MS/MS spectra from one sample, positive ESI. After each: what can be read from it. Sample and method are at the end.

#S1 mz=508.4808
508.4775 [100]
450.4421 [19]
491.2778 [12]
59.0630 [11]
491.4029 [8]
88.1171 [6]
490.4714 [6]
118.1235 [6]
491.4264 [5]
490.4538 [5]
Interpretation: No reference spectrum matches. No confident formula. Precursor loses H2O to 490.4714. Low-mass fragments fit 118.1235 C6H16NO+. Eluted at 5.1 min.

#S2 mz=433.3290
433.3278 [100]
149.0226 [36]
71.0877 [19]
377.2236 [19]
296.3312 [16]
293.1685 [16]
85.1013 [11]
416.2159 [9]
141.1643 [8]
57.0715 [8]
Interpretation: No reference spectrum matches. No confident formula. Low-mass fragments fit 141.1643 C10H21+, 85.1013 C6H13+. Eluted at 5.0 min.

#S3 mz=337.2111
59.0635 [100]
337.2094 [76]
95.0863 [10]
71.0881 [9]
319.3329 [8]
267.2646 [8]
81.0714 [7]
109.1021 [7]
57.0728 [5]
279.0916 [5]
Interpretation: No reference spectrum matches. No confident formula. Low-mass fragments fit 109.1021 C8H13+, 95.0863 C7H11+. Eluted at 4.8 min.

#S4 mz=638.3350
621.3109 [100] "C33H51O7P2+ (NH3 lost)"
638.3372 [24] "C33H54NO7P2+ (precursor)"
509.1848 [22] "C25H35O7P2+"
565.2486 [17] "C29H43O7P2+ (C4H11N lost)"
453.1214 [5] "C21H27O7P2+"
335.1773 [4] "C19H28O3P+"
279.1151 [3]
223.0522 [3]
271.2066 [2]
Interpretation: Ion formula probably C33H54NO7P2+. (p = 0.59). Eluted at 4.7 min.
Candidates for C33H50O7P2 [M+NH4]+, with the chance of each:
  CC(C)(C)c1ccc(OP2OCC3(CO2)COP(=O)(Oc2ccc(C(C)(C)C)cc2C(C)(C)C)OC3)c(C(C)(C)C)c1: 39%
  other: 61%

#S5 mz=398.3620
342.3363 [100] "C21H44NO2+ (C3H4O lost)"
398.3614 [86] "C24H48NO3+ (precursor)"
338.3439 [58]
280.3008 [18] "C19H38N+"
282.3101 [17]
366.3628 [10]
324.3361 [9]
298.3076 [9]
381.3725 [7]
296.3282 [7]
Interpretation: Ion formula probably C24H48NO3+. This scan alone may not settle the call. (p = 0.74). Eluted at 4.8 min.

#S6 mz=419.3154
419.3146 [100] "C26H43O4+ (precursor)"
149.0233 [62] "C8H5O3+"
275.1643 [18] "C17H23O3+"
293.1757 [12] "C17H25O4+"
71.0877 [11]
127.1491 [10] "C9H19+"
85.1016 [7] "C6H13+"
57.0737 [4]
167.0353 [3]
401.3553 [2]
Interpretation: Likely Diisononyl phthalate, CC(C)CCCCCCOC(=O)c1ccccc1C(=O)OCCCCCCC(C)C or a close isomer (C26H42O4, [M+H]+). Likely class: Benzene and substituted derivatives. (p = 0.76). Eluted at 4.9 min.
Candidates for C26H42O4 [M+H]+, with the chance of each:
  Diisononyl phthalate, CC(C)CCCCCCOC(=O)c1ccccc1C(=O)OCCCCCCC(C)C: 76%
  Bis(3,5,5-trimethylhexyl) phthalate, CC(CCOC(=O)c1ccccc1C(=O)OCCC(C)CC(C)(C)C)CC(C)(C)C: 8%
  other: 16%

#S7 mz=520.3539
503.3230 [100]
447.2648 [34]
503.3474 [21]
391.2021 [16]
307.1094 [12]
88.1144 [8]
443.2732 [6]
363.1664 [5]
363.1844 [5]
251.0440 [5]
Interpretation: Ion formula probably C30H51NO4P+. This ion alone may not settle the call. Eluted at 5.1 min.

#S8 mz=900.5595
623.5018 [100]
900.5554 [28] "C47H83NO13P+ (precursor)"
883.5278 [20] "C47H80O13P+ (NH3 lost)"
Interpretation: Ion C47H83NO13P+, likely [M+NH4]+ of C47H79O13P; structure open. Likely class: Glycerophospholipids. (p = 0.90). Eluted at 5.2 min.

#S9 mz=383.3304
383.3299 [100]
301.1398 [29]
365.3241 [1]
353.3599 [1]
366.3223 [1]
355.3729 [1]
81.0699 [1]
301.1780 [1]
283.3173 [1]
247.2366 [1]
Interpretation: Ion formula probably C27H43O+. This spectrum alone may not be enough to confirm it. Eluted at 5.1 min.

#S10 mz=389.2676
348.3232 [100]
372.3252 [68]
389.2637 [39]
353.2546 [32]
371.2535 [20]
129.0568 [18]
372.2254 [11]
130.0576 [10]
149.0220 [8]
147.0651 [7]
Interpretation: Composition C24H37O4+; not identified further. This scan alone may not settle the call. Some main peaks are unassigned, so the spectrum may be mixed. Eluted at 4.8 min.

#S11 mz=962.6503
473.3173 [100]
962.6484 [51] "C58H94NO6P2+ (precursor)"
945.6228 [27]
490.3410 [17] "C22H54NO6P2+"
417.2572 [11]
361.1919 [5]
Interpretation: Ion formula probably C58H94NO6P2+. This ion alone may not settle the call. (p = 0.68). Eluted at 4.7 min.

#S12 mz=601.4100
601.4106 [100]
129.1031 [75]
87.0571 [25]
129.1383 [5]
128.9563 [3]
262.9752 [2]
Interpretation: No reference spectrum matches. No confident formula. Low-mass fragments fit 129.1383 C7H17N2+, 129.1031 C6H13N2O+. Eluted at 4.6 min.

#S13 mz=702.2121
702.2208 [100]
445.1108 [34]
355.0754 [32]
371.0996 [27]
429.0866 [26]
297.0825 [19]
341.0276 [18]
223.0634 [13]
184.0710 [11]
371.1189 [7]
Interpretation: Likely siloxane background ion. This scan alone may not settle the call. (p = 0.93). Eluted at 4.8 min.

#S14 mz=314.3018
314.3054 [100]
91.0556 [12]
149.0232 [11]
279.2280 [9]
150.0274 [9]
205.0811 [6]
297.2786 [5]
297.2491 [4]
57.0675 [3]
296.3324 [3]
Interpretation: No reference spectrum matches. No confident formula. Eluted at 5.0 min.

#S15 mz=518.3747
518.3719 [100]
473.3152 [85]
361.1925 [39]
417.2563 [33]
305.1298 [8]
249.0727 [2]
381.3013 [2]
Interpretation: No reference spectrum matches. Tentative formulas, best first: C31H53NO3P+ 0.12. Eluted at 4.6 min.

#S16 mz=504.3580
487.3322 [100] "C30H48O3P+ (NH3 lost)"
375.2090 [41] "C22H32O3P+"
431.2698 [36] "C26H40O3P+ (C4H11N lost)"
319.1442 [10] "C18H24O3P+"
504.3580 [9] "C30H51NO3P+ (precursor)"
263.0825 [4] "C14H16O3P+"
Interpretation: Ion formula probably C30H51NO3P+. This ion alone may not settle the call. (p = 0.82). Eluted at 5.0 min.

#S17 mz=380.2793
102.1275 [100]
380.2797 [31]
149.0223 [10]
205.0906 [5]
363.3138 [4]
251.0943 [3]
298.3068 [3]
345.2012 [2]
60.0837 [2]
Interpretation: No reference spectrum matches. Tentative formulas, best first: C22H38NO4+ 0.61. The first would be C22H37NO4 as [M+H]+. Low-mass fragments fit 102.1275 C6H16N+. Eluted at 5.2 min.

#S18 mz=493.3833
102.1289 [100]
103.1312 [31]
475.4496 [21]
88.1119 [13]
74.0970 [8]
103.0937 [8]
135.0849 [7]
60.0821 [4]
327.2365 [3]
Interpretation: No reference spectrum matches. No confident formula. Low-mass fragments fit 88.1119 C5H14N+, 74.0970 C4H12N+. Eluted at 4.9 min.

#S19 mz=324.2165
324.2139 [100] "C18H30NO4+ (precursor)"
149.0226 [51] "C8H5O3+"
279.1628 [34]
205.0863 [9]
279.0984 [8]
83.0854 [7] "C6H11+"
84.0803 [6] "C5H10N+"
307.1723 [5]
69.0753 [5]
121.0251 [5]
Interpretation: Composition C18H30NO4+; not identified further. This scan alone may not settle the call. (p = 0.96). Eluted at 4.9 min.

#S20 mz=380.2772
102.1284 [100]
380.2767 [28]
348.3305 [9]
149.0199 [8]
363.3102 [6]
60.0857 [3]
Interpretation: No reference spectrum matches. Tentative formulas, best first: C22H38NO4+ 0.17. Low-mass fragments fit 102.1284 C6H16N+. Eluted at 4.8 min.

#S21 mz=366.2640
88.1131 [100] "C5H14N+"
366.2629 [32] "C21H36NO4+ (precursor)"
284.2933 [5]
280.2997 [5]
279.0965 [4]
Interpretation: Ion formula probably C21H36NO4+. This scan alone may not settle the call. (p = 0.62). Eluted at 4.8 min.

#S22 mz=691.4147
413.2653 [100] "C24H38NaO4+"
691.4150 [40] "C40H60NaO8+ (precursor)"
301.1405 [32] "C16H22NaO4+"
184.0730 [14] "C9H12O4+•"
Interpretation: Ion formula probably C40H60NaO8+. This scan alone may not settle the call. (p = 0.73). Eluted at 4.9 min.

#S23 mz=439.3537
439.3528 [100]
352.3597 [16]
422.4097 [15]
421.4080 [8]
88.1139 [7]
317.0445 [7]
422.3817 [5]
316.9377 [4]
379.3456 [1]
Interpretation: Composition C28H48NaO2+; not identified further. This ion alone may not settle the call. Eluted at 5.0 min.

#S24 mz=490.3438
473.3164 [100] "C29H46O3P+ (NH3 lost)"
417.2547 [70] "C25H38O3P+ (C4H11N lost)"
361.1920 [69] "C21H30O3P+"
305.1301 [22] "C17H22O3P+"
490.3440 [15] "C29H49NO3P+ (precursor)"
249.0674 [10] "C13H14O3P+"
Interpretation: Ion formula probably C29H49NO3P+. Likely class: Benzene and substituted derivatives. (p = 0.78). Eluted at 4.6 min.
Candidates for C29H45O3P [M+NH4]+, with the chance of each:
  bis(2,4-ditert-butylphenyl) methyl phosphite, COP(Oc1ccc(C(C)(C)C)cc1C(C)(C)C)Oc1ccc(C(C)(C)C)cc1C(C)(C)C: 30%
  CC(C)(C)c1ccc(OP(C)(=O)Oc2ccc(C(C)(C)C)cc2C(C)(C)C)c(C(C)(C)C)c1: 11%
  other: 59%

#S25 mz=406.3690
406.3687 [100] "C26H48NO2+ (precursor)"
282.3144 [38] "C19H40N+"
354.9550 [3]
125.0606 [3] "C7H9O2+"
59.0613 [2]
149.0241 [2]
88.1125 [2] "C5H14N+"
128.1125 [2]
389.2573 [2]
138.1268 [1]
Interpretation: Ion C26H48NO2+, likely [M+H]+ of C26H47NO2; structure open. This scan alone may not settle the call. (p = 0.86). Eluted at 5.1 min.

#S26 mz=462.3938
462.3955 [100] "C29H52NO3+ (precursor)"
444.3851 [64] "C29H50NO2+ (H2O lost)"
254.2847 [26] "C17H36N+"
445.1314 [18]
296.2950 [12] "C19H38NO+"
445.1041 [7]
296.2812 [6]
203.1110 [6]
71.0635 [4]
445.3786 [4]
Interpretation: Ion formula probably C29H52NO3+. (p = 0.79). Eluted at 4.9 min.

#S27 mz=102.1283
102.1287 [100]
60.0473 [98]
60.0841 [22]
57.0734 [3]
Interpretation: Ion formula probably C6H16N+. Eluted at 4.8 min.

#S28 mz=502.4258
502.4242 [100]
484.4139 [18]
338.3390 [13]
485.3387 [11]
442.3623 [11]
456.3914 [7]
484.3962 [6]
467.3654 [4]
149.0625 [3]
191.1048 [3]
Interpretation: Ion formula probably C32H56NO3+. This scan alone may not settle the call. Eluted at 4.8 min.

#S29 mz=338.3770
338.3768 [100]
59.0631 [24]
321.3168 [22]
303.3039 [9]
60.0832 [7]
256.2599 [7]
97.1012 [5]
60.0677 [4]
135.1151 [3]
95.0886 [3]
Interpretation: Ion formula probably C23H48N+. This ion alone may not settle the call. Eluted at 5.1 min.

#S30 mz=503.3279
503.3289 [100] "C30H48O4P+ (precursor)"
391.2019 [36] "C22H32O4P+"
447.2668 [36] "C26H40O4P+ (C4H8 lost)"
363.1715 [15] "C20H28O4P+"
307.1032 [14]
251.0456 [13] "C12H12O4P+"
335.1384 [6]
307.1157 [4]
301.1366 [3]
391.1776 [1]
Interpretation: [M+H]+ of C30H47O4P; best candidate, uncertain: bis(2,4-ditert-butylphenyl) ethyl phosphate, CCOP(=O)(Oc1ccc(C(C)(C)C)cc1C(C)(C)C)Oc1ccc(C(C)(C)C)cc1C(C)(C)C. Likely class: Organic phosphoric acids and derivatives. (p = 0.64). Eluted at 5.1 min.
Candidates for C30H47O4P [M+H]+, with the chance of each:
  bis(2,4-ditert-butylphenyl) ethyl phosphate, CCOP(=O)(Oc1ccc(C(C)(C)C)cc1C(C)(C)C)Oc1ccc(C(C)(C)C)cc1C(C)(C)C: 64%
  other: 36%

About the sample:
Sample origin: Mus musculus
Sample: strain: C57BL/6; material: dorsal root ganglia; treatment: high-fat diet; time: 16 weeks of age
Study: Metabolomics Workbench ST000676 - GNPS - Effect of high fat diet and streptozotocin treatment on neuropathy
